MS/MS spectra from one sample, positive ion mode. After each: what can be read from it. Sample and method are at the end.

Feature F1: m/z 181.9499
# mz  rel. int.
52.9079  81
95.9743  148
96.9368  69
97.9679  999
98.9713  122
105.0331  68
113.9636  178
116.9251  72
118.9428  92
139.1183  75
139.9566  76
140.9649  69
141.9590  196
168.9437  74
Likely inorganic or metal-containing ion. This scan alone may not settle the call. Estimated probability 0.78. RT 744 s.

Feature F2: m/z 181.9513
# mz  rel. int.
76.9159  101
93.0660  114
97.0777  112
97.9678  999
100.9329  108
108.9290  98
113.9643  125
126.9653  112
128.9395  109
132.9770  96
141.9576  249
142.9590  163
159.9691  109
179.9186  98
Likely inorganic or metal-containing ion. This scan alone may not settle the call. Estimated probability 0.77. RT 271 s.

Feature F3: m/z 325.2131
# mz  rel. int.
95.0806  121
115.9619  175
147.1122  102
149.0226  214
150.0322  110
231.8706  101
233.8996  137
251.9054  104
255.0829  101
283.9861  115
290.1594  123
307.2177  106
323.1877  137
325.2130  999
The ion is C20H30NaO2+. Another ion of the same compound would help confirm this. Much of the strong signal is not assigned to this ion. RT 155 s.

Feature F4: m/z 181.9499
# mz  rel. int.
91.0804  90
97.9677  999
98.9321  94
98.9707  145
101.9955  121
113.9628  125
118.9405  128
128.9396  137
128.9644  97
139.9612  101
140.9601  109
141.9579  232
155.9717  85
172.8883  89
Likely inorganic or metal-containing ion. This scan alone may not settle the call. Estimated probability 0.78. RT 479 s.

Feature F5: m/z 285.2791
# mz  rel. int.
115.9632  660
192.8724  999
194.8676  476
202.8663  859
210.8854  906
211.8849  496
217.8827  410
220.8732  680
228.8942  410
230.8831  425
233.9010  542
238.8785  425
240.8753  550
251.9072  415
Likely inorganic or metal-containing ion. This scan alone may not settle the call. Estimated probability 0.72. RT 1164 s.

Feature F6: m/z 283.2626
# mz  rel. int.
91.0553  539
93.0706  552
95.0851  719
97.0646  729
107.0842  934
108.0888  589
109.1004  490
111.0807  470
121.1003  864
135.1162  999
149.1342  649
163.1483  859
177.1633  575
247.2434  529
The ion is C18H35O2+. This scan alone may not settle the call. Estimated probability 0.97. RT 159 s.
Assigned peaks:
m/z 91.0553 C7H7+
m/z 93.0706 C7H9+
m/z 95.0851 C7H11+
m/z 97.0646 C6H9O+
m/z 107.0842 C8H11+
m/z 109.1004 C8H13+
m/z 111.0807 C7H11O+
m/z 121.1003 C9H13+
m/z 135.1162 C10H15+
m/z 149.1342 C11H17+
m/z 247.2434 C18H31+

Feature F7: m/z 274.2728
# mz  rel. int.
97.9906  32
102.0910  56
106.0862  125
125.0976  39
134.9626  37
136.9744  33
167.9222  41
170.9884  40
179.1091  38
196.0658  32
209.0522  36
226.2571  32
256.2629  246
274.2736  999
Tentative composition C16H36NO2+. RT 1077 s.

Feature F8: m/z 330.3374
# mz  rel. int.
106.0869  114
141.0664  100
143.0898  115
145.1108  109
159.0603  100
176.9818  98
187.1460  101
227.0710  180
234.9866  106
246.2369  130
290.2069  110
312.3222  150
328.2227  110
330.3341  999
Tentative composition C20H44NO2+. This scan alone may not settle the call. RT 1098 s.

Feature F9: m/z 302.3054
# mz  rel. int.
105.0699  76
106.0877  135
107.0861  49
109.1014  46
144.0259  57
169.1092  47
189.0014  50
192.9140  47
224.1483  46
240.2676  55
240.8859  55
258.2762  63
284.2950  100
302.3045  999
Tentative composition C18H40NO2+. RT 129 s.

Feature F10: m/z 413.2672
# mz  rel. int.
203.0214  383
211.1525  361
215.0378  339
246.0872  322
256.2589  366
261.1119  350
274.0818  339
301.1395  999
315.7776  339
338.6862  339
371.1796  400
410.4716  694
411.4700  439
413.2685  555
Tentative composition C24H38NaO4+. Another ion of the same compound would help confirm this. RT 182 s.

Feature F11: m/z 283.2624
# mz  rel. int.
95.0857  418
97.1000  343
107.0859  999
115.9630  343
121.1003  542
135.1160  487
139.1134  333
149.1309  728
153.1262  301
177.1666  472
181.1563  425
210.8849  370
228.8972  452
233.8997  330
The ion is C18H35O2+. Much of the strong signal is not assigned to this ion. RT 1119 s.

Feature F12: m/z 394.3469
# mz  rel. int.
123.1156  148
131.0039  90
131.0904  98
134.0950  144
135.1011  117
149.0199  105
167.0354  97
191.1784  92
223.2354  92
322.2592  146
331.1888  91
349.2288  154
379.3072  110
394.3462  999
Tentative composition C28H44N+. This scan alone may not settle the call. RT 892 s.

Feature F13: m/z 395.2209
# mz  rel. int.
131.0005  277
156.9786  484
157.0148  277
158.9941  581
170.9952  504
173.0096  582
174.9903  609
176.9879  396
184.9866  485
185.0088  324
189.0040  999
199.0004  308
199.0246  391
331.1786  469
Likely metal adduct ion. This scan alone may not settle the call. Estimated probability 0.59. RT 429 s.

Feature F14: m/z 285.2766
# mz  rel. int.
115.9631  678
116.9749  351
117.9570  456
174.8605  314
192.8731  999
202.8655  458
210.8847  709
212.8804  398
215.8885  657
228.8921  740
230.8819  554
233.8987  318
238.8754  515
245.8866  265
Likely inorganic or metal-containing ion. Estimated probability 0.80. RT 440 s.

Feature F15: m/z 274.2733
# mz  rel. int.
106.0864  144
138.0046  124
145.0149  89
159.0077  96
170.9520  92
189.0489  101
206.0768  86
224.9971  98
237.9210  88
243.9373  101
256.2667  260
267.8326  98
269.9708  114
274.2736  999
Tentative composition C16H36NO2+. RT 839 s.

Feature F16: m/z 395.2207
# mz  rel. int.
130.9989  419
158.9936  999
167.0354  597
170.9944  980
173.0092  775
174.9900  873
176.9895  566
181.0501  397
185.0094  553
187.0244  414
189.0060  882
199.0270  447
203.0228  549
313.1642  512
Likely metal adduct ion. This scan alone may not settle the call. Estimated probability 0.54. RT 668 s.

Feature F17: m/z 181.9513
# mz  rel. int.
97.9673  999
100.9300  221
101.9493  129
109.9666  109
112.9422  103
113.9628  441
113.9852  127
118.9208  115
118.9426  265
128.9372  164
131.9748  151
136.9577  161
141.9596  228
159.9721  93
Likely inorganic or metal-containing ion. Estimated probability 0.80. RT 240 s.

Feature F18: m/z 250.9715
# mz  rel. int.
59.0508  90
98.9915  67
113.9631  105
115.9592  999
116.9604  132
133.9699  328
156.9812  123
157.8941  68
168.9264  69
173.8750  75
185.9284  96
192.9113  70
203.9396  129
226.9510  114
Formula candidates: C3H9O9P2+ 0.15. RT 483 s.

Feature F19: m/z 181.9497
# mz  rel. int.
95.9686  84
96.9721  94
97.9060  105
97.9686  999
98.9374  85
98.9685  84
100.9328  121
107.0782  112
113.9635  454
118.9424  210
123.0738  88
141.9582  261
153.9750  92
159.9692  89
Likely inorganic or metal-containing ion. This scan alone may not settle the call. Estimated probability 0.78. RT 986 s.

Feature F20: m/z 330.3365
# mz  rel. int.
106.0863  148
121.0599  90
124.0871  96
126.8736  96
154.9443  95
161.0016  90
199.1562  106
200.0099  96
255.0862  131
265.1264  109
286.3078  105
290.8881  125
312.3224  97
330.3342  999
Tentative composition C20H44NO2+. RT 137 s.

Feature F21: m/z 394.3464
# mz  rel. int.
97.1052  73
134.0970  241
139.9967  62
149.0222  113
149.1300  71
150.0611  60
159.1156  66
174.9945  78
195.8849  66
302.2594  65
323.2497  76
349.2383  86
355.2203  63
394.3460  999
Tentative composition C28H44N+. This scan alone may not settle the call. RT 1130 s.

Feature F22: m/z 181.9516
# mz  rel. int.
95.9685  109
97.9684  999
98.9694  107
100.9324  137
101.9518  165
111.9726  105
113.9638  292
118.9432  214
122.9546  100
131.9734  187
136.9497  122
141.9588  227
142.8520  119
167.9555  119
Likely inorganic or metal-containing ion. This scan alone may not settle the call. Estimated probability 0.76. RT 509 s.

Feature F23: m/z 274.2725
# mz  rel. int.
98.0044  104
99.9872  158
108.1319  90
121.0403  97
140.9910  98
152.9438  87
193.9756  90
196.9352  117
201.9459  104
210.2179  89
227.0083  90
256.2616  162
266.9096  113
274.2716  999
Tentative composition C16H36NO2+. This scan alone may not settle the call. RT 357 s.

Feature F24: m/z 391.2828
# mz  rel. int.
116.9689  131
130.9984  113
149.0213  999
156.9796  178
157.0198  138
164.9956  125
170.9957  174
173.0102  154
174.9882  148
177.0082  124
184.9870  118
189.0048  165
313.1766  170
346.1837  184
Tentative composition C24H39O4+. This scan alone may not settle the call. Much of the strong signal is not assigned to this ion. RT 669 s.

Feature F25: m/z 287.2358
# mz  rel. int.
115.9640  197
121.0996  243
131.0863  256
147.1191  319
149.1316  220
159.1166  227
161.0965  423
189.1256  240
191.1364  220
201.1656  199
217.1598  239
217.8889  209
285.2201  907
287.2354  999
Tentative composition C20H31O+. RT 175 s.

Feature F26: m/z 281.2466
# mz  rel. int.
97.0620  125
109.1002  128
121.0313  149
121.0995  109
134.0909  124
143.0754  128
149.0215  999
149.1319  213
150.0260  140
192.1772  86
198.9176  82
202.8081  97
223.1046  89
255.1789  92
Tentative composition C18H33O2+. Much of the strong signal is not assigned to this ion. RT 402 s.

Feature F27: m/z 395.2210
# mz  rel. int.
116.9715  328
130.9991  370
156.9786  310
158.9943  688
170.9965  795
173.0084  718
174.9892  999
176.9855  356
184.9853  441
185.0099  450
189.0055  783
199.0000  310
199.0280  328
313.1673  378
Likely metal adduct ion. This scan alone may not settle the call. Estimated probability 0.59. RT 909 s.

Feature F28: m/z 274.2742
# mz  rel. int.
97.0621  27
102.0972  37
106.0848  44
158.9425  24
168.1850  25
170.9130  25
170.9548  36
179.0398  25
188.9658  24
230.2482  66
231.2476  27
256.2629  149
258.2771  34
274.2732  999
Tentative composition C16H36NO2+. RT 597 s.

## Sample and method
Source: Homo sapiens
Acquired on: maXis
Study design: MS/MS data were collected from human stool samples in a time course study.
Material: stool
Method: maXis instrument, MS/MS
Title: Human Stool Study from Human Stool
